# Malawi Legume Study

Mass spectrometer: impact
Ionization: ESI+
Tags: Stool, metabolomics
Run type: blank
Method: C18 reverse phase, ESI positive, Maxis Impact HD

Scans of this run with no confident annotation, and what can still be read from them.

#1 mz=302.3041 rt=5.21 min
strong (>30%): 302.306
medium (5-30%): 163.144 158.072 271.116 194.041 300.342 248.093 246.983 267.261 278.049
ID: Best ion formula, uncertain: C18H40NO2+. A better scan would help confirm this.

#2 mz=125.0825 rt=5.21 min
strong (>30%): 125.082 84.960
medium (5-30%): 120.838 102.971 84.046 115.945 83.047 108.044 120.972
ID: Best ion formula, uncertain: C5H9N4+. A better scan would help confirm this.

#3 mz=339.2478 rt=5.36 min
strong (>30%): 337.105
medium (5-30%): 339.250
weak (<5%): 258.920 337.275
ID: Best ion formula, uncertain: C18H36NaO4+. A better scan would help confirm this. Some main peaks are unassigned, so the spectrum may be mixed.

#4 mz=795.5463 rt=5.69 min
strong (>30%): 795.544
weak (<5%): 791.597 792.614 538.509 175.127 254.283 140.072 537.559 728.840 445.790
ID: Best ion formula, uncertain: C39H80NaO14+. Another ion of the same compound would help confirm this.

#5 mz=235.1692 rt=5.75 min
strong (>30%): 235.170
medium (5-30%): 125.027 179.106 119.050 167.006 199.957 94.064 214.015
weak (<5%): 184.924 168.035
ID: The ion is C15H23O2+. A better scan would help confirm this.

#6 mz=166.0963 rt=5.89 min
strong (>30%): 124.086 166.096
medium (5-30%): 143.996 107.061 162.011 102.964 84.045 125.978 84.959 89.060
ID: Mass differences fit C2H2O to 124.086. By mass alone: 89.060 C4H9O2+, 84.045 C4H6NO+. No formula scored well. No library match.

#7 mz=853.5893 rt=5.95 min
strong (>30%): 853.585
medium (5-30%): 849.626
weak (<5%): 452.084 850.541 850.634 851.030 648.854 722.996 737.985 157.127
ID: The ion is C42H86NaO15+. Another ion of the same compound would help confirm this.

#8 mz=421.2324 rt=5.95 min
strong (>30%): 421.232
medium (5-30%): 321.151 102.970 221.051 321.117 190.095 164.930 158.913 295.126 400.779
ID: Best ion formula, uncertain: C18H39NaO7P+.

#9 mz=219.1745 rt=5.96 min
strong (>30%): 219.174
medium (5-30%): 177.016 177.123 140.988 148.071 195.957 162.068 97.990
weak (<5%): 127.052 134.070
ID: Best ion formula, uncertain: C15H23O+. A better scan would help confirm this.

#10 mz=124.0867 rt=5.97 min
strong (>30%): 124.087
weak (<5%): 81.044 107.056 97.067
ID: Likely formula C6H9N3 ([M+H]+, ion C6H10N3+).

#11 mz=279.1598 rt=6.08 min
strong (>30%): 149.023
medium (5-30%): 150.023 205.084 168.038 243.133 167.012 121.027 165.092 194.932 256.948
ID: Likely formula C16H22O4 ([M+H]+, ion C16H23O4+). Class: Benzene and substituted derivatives. Estimated probability 0.83.
Ranked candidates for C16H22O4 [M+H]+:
  Dibutyl phthalate, CCCCOC(=O)c1ccccc1C(=O)OCCCC, p=0.14
  Butyl isobutyl phthalate, CCCCOC(=O)c1ccccc1C(=O)OCC(C)C, p=0.04
  Diisobutyl phthalate, CC(C)COC(=O)c1ccccc1C(=O)OCC(C)C, p=0.04
  Octyl hydrogen phthalate, CCCCCCCCOC(=O)c1ccccc1C(=O)O, p=0.04
  not listed, p=0.74
Annotated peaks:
  165.092 C10H13O2+ (loss of C6H10O2)
  149.023 C8H5O3+ (loss of C8H18O)

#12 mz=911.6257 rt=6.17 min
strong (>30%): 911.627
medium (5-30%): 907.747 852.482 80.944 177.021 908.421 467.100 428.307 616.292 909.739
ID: Best ion formula, uncertain: C45H92NaO16+. Another ion of the same compound would help confirm this.

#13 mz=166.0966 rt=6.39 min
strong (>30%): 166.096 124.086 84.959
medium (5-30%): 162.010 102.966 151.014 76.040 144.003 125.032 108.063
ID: Mass differences fit C2H2O to 124.086. No formula scored well. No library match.

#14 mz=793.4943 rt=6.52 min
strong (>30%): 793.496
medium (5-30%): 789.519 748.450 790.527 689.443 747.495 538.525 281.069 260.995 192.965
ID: Best ion formula, uncertain: C42H75NaO10P+. Another ion of the same compound would help confirm this.

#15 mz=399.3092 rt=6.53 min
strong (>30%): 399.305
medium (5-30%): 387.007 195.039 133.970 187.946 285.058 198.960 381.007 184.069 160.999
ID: Best ion formula, uncertain: C21H44NaO5+. Another ion of the same compound would help confirm this.

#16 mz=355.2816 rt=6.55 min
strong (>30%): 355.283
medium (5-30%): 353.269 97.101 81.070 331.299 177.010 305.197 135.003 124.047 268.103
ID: Best ion formula, uncertain: C21H39O4+. A better scan would help confirm this.

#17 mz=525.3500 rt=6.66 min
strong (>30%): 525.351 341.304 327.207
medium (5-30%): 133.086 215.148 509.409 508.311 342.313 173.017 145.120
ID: No formula scored well. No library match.

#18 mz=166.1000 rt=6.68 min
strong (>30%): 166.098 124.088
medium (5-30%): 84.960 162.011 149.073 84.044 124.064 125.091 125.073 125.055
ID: Mass differences fit NH3 to 149.073. No formula scored well. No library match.

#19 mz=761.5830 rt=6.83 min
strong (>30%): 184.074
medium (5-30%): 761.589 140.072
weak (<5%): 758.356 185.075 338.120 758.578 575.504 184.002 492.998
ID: Tentatively the lipid PC 34:1 (C42H82NO8P, [M+H]+). The selected precursor is its M+1 isotope peak. Estimated probability 0.65.

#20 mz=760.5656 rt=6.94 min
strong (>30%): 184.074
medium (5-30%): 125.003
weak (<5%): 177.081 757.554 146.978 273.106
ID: Best ion formula, uncertain: C40H79N3O8P+. Estimated probability 0.70.
Ranked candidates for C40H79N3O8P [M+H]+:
  CCCCCCCCCCCCCCCC(=O)OCC(COP(=O)(O)OCC[N+](C)(C)C)OC(=O)CCCCCCCCCCC1(CCCC)N=N1, p=0.13
  CCCCCCCCCCCCCC(=O)OCC(COP(=O)(O)OCC[N+](C)(C)C)OC(=O)CCCCC1(CCCCCCCCCCCC)N=N1, p=0.06
  CCCCCCCCCCCCCCCC(=O)OCC(COP(=O)(O)OCC[N+](C)(C)C)OC(=O)CCCCC1(CCCCCCCCCC)N=N1, p=0.05
  CCCCCCCCCCCCCC(=O)OCC(COP(=O)(O)OCC[N+](C)(C)C)OC(=O)CCCCCCCCCCCCC1(CCCC)N=N1, p=0.05
  not listed, p=0.71
Annotated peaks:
  184.074 C5H15NO4P+

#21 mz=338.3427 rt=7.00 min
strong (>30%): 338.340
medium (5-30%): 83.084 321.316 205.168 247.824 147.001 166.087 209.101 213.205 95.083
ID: Best ion formula, uncertain: C22H44NO+.

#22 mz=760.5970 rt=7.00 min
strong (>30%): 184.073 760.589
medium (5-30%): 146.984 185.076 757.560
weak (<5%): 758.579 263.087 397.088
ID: Tentatively the lipid SM 36:3;O3 (C41H79N2O7P, [M+NH4]+). Estimated probability 0.67.
Annotated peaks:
  760.589 C41H83N3O7P+ (precursor)
  146.984 C4H4O4P+

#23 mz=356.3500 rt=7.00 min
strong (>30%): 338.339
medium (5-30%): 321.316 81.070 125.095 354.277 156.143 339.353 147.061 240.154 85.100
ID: Likely formula C22H45NO2 ([M+H]+, ion C22H46NO2+). A better scan would help confirm this. Estimated probability 0.73.
Annotated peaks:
  338.339 C22H44NO+ (loss of H2O)
  321.316 C22H41O+ (loss of H2O + NH3)
  125.095 C8H13O+
  85.100 C6H13+
  81.070 C6H9+

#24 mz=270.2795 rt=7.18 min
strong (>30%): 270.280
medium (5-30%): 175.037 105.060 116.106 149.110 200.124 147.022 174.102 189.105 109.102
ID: Best ion formula, uncertain: C17H36NO+. A better scan would help confirm this.

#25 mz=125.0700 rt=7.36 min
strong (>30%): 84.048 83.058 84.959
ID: Best ion formula, uncertain: C6H9N2O+. May be an in-source fragment.

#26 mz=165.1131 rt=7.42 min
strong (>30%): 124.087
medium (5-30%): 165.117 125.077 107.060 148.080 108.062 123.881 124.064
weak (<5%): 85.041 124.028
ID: Best ion formula, uncertain: C8H13N4+. A better scan would help confirm this. Estimated probability 0.60.
Annotated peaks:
  124.087 C6H10N3+ (loss of C2H3N)
  107.060 C6H7N2+ (loss of C2H6N2)

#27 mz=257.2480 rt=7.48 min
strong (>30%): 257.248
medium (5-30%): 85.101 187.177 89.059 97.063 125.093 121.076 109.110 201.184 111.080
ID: The ion is C16H33O2+.

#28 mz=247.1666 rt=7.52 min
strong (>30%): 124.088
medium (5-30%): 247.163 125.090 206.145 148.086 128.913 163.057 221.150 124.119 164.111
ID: Best ion formula, uncertain: C12H19N6+. A better scan would help confirm this. Estimated probability 0.79.
Annotated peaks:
  221.150 C10H17N6+ (loss of C2H2)
  148.086 C8H10N3+ (loss of C4H9N3)
  124.088 C6H10N3+ (loss of C6H9N3)

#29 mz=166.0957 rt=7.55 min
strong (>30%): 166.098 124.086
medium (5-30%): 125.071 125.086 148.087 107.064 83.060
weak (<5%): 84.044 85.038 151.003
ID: Likely formula C8H11N3O ([M+H]+, ion C8H12N3O+). Estimated probability 0.87.
Ranked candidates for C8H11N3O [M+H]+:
  CC(=O)Nc1ccc(C)c(N)n1 (in silico), p=0.08
  CC(=O)Nc1cc(C)cc(N)n1 (in silico), p=0.04
  CC(=O)Nc1nc(N)ccc1C (in silico), p=0.03
  not listed, p=0.85
Annotated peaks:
  166.098 C8H12N3O+ (precursor)
  148.087 C8H10N3+ (loss of H2O)
  125.071 C6H9N2O+ (loss of C2H3N)
  124.086 C6H10N3+ (loss of C2H2O)
  84.044 C4H6NO+ (loss of C4H6N2)
  83.060 C4H7N2+ (loss of C4H5NO)

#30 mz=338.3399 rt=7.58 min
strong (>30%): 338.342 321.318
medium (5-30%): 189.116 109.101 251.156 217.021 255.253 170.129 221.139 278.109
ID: The ion is C22H44NO+. A better scan would help confirm this.

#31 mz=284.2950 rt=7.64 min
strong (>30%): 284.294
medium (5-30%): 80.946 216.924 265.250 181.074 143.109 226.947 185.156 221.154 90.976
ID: Best ion formula, uncertain: C18H38NO+.

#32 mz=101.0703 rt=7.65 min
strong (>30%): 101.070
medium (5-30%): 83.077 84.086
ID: Best ion formula, uncertain: C4H9N2O+. A better scan would help confirm this.

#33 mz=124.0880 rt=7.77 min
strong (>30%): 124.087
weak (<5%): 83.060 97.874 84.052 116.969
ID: Best ion formula, uncertain: C6H10N3+. A better scan would help confirm this. Estimated probability 0.64.
Annotated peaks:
  124.087 C6H10N3+ (precursor)
  83.060 C4H7N2+ (loss of C2H3N)

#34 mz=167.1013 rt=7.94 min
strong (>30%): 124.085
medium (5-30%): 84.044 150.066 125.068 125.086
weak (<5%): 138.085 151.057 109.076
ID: The ion is C8H12N3O+. The selected precursor is its M+1 isotope peak.
